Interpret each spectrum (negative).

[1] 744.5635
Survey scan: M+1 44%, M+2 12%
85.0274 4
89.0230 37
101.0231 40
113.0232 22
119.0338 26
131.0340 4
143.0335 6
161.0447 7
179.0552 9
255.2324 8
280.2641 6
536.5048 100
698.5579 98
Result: Precursor loses CH2O2 to 698.5579. Ion formula probably C41H78NO10-. A better scan would help confirm this. Retention time: 8.6 min. Energy setting: 25.

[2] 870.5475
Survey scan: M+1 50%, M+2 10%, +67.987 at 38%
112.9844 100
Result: Composition C44H82NNaO12P-; not identified further. This ion alone may not settle the call. Retention time: 8.6 min. Energy setting: 25.

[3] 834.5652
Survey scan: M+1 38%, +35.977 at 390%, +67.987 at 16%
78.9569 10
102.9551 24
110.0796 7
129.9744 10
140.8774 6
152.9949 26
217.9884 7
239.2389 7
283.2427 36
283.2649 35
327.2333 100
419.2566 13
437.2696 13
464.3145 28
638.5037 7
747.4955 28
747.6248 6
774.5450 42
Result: Precursor loses C2H4O2 to 774.5450. Probably PC O-38:7, C46H80NO7P, as [M+HCOO]-. Retention time: 8.6 min. Energy setting: 25.

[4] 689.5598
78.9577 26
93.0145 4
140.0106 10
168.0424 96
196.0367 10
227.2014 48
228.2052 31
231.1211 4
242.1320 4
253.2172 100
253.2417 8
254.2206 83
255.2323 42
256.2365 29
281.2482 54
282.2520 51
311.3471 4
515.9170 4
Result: C38H78N2O6P-; most likely C38H79N2O6P as [M-H]-. No structure assigned. The spectrum may be mixed. Retention time: 8.6 min. Energy setting: 25.

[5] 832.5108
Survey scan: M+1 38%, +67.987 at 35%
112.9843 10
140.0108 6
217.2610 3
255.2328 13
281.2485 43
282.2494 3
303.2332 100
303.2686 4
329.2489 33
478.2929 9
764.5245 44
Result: Probably PE 38:5, C43H76NO8P, as [M-H+HCOONa]-. This ion alone may not settle the call. Retention time: 8.7 min. Energy setting: 25.

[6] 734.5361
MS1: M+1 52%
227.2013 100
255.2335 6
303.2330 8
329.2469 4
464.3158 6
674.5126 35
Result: A weak lead: PC O-30:1, C38H76NO7P, [M+HCOO]-. Retention time: 8.7 min. Energy setting: 25.

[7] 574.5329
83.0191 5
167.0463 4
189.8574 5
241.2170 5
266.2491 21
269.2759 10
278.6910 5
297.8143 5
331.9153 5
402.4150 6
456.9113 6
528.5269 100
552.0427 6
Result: Precursor loses CH2O2 to 528.5269. Retention time: 8.8 min. Energy setting: 25.

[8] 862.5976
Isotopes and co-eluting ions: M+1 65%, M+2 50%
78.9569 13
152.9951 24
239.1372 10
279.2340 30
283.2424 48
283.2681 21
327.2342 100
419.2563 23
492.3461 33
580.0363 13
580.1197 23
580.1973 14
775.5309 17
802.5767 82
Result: Precursor loses C2H4O2 to 802.5767. A weak lead: PC O-40:7, C48H84NO7P, [M+HCOO]-. Retention time: 8.9 min. Energy setting: 25.

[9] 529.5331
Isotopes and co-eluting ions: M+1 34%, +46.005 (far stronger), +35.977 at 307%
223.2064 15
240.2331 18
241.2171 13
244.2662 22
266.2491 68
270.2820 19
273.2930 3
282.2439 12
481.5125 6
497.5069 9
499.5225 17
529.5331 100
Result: Precursor loses CH2O to 499.5225, CH4O to 497.5069. Retention time: 8.9 min. Energy setting: 25.

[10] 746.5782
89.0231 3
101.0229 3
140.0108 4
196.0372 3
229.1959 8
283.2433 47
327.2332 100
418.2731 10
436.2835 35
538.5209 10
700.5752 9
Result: Ion formula probably C41H80NO10-. The spectrum may be mixed. Retention time: 8.9 min. Energy setting: 25.

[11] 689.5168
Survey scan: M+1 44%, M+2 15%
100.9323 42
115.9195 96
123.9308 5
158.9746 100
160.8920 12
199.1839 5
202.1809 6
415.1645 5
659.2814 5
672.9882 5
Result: Reads as inorganic or metal-containing ion. Retention time: 8.9 min. Energy setting: 25.

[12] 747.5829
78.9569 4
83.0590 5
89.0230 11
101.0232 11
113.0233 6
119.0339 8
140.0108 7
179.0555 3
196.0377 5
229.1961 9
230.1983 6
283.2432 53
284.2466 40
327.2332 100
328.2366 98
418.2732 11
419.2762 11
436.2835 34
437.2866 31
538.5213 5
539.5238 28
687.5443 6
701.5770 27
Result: Composition C41H80NO10-; not identified further. The selected precursor is its M+1 isotope peak. The spectrum may be mixed. Retention time: 8.9 min. Energy setting: 25.

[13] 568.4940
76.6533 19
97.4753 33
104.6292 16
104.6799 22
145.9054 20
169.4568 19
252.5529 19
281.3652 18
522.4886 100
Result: Precursor loses CH2O2 to 522.4886. Ion formula probably C34H66NO5-. A better scan would help confirm this. Some main peaks are unassigned, so the spectrum may be mixed. The spectrum may be mixed. Retention time: 8.9 min. Energy setting: 25.

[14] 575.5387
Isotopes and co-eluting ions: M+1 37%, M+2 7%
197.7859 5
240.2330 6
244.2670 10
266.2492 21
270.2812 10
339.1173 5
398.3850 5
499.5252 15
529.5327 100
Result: Precursor loses CH2O2 to 529.5327. Formula candidates: C33H71N2O5- (score 0.16, explains 50%). Retention time: 8.9 min. Energy setting: 25.

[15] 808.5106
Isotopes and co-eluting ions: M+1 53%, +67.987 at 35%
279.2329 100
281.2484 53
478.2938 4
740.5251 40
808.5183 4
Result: A weak lead: PE 36:3, C41H76NO8P, [M-H+HCOONa]-. This ion alone may not settle the call. Retention time: 9.0 min. Energy setting: 25.

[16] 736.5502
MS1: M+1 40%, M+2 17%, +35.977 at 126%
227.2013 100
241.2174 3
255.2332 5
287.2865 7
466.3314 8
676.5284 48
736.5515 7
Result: Precursor loses C2H4O2 to 676.5284. Probably PC O-30:0, C38H78NO7P, as [M+HCOO]-. Retention time: 9.0 min. Energy setting: 25.

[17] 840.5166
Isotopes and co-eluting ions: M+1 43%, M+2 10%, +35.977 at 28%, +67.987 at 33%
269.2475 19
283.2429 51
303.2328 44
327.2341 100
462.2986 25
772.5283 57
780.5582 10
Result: Probably PE O-40:8, C45H76NO7P, as [M-H+HCOONa]-. This ion alone may not settle the call. Retention time: 9.0 min. Energy setting: 25.

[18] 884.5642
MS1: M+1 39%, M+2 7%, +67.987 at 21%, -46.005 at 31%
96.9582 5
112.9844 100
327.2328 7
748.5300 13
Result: Composition C45H84NNaO12P-; not identified further. This ion alone may not settle the call. Retention time: 9.0 min. Energy setting: 25.

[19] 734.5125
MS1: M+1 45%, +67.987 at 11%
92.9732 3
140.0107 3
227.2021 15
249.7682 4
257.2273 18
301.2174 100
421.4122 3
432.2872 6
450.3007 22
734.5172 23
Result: Ion formula probably C42H73NO7P-. Retention time: 9.0 min. Energy setting: 25.

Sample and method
Sample origin: Homo sapiens
Acquired on: Thermo Q Exactive Orbitrap
Genotype: STBD1 knockdown (shSTBD1)
Strain: RCC4
Extract: methanol-chloroform lipid extraction
Method: negative ion mode
Medium: DMEM with 10% fetal bovine serum
Material: renal cancer cells
Title: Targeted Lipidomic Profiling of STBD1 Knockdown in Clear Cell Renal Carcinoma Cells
